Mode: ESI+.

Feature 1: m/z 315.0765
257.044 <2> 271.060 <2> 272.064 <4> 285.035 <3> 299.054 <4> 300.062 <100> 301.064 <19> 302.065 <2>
Reads as metal adduct ion. Elutes at 12.5 min.

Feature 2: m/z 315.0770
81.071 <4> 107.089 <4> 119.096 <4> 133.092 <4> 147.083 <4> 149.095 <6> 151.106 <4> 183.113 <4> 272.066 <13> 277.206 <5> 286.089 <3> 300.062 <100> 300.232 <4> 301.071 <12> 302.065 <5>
Reads as metal adduct ion. Elutes at 12.1 min.

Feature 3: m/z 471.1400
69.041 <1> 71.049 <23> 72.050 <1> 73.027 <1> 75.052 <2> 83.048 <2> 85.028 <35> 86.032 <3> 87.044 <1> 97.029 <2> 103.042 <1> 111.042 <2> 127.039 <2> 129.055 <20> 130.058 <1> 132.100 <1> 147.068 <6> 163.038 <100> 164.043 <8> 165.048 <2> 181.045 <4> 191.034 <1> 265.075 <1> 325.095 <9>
Reads as metal adduct ion. Elutes at 5.9 min.

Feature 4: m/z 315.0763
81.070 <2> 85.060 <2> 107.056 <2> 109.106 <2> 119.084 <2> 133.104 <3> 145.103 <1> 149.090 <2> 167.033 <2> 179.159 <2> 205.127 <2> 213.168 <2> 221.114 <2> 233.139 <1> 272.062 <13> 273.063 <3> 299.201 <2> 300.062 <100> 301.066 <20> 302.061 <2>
Reads as metal adduct ion. Elutes at 12.1 min.

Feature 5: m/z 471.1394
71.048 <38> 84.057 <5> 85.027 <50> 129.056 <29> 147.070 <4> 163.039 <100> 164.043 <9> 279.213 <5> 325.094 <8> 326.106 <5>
Reads as metal adduct ion. Elutes at 8.2 min.

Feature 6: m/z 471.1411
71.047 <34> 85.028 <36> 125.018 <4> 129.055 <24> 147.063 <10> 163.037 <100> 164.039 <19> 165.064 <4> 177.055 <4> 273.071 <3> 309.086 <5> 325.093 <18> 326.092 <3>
Reads as metal adduct ion. Elutes at 8.2 min.

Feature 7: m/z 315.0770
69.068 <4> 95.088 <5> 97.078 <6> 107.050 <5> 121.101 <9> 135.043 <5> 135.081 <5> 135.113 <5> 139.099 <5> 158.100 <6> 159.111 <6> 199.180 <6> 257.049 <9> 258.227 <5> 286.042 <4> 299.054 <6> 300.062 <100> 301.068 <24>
Reads as metal adduct ion. Elutes at 12.4 min.

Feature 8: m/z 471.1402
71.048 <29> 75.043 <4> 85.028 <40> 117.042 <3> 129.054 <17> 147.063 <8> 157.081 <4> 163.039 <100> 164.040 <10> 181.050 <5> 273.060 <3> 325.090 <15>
Reads as metal adduct ion. Elutes at 5.6 min.

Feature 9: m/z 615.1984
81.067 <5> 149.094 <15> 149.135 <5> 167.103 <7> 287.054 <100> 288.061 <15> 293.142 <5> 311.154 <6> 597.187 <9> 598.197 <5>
C31H35O13+; most likely C31H34O13 as [M+H]+. No structure assigned. This scan alone may not settle the call. Elutes at 8.5 min.
Possible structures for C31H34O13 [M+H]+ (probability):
- CC(C)(O)C1CC=C(C(=O)OCC2OC(Oc3c(-c4ccc(O)cc4)oc4cc(O)cc(O)c4c3=O)C(O)C(O)C2O)CC1, p=0.15
- not listed, p=0.85

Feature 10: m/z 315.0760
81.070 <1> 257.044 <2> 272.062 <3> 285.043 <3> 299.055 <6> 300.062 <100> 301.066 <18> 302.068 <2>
Reads as metal adduct ion. Elutes at 12.4 min.

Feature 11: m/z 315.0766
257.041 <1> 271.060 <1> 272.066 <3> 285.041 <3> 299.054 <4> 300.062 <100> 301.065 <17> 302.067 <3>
Reads as metal adduct ion. Elutes at 12.5 min.

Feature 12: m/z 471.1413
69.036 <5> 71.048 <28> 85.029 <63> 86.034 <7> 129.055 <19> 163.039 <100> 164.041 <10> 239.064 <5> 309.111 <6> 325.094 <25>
Reads as metal adduct ion. Elutes at 5.6 min.

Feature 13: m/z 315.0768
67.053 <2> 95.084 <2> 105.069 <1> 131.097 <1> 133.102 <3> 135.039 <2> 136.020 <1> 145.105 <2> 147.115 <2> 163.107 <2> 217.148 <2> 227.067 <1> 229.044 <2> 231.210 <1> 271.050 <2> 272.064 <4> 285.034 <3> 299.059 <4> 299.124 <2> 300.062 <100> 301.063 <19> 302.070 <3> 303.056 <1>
Reads as metal adduct ion. Elutes at 12.4 min.

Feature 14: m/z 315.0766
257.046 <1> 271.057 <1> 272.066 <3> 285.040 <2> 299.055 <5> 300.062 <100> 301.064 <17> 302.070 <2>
Reads as metal adduct ion. Elutes at 12.5 min.

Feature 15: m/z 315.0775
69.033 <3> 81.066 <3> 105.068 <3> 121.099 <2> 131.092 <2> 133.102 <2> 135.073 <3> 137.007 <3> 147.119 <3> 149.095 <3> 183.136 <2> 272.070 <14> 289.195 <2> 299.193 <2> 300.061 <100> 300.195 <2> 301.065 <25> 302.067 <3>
Reads as metal adduct ion. Elutes at 12.1 min.

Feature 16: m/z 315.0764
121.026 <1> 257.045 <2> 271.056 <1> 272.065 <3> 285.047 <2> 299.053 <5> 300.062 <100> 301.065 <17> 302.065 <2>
Reads as metal adduct ion. Elutes at 12.5 min.

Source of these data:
Organism: Eremophila metallicorum
MS platform: micrOTOF-Q II
Material: leaf extract
Setting: eremean
Phylogenetic clade: h12
Data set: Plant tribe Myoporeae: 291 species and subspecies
